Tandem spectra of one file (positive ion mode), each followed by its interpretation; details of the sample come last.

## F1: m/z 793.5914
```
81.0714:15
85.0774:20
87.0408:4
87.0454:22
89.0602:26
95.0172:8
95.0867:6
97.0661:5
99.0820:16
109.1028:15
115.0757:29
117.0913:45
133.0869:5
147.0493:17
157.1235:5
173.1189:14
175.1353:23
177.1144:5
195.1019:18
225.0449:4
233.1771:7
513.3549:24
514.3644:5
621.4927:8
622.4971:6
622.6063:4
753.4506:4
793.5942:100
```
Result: Tentative composition C48H82NaO7+. This ion alone may not settle the call. Eluted at 7.7 min.

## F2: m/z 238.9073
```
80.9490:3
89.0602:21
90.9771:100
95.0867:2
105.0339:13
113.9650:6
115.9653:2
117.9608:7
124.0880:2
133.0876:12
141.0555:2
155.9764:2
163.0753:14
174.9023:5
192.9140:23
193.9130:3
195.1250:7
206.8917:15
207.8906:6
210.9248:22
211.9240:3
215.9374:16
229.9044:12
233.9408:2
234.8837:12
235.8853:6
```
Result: Reads as inorganic or metal-containing ion. Eluted at 7.8 min.

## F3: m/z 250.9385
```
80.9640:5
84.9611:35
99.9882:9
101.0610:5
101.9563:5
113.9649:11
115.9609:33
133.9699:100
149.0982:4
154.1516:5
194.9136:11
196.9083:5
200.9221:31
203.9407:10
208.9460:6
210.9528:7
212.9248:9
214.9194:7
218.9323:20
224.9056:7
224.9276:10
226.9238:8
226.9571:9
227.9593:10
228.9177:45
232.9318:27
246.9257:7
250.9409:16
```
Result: Reads as inorganic or metal-containing ion. Eluted at 8.0 min.

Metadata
Source given for the study: environmental samples
Acquired on: Q-Exactive
Preparation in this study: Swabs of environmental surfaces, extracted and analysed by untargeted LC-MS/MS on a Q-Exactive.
Material: environmental swab
Setting: human habitat
Data set: MS Human Habitat Group 2
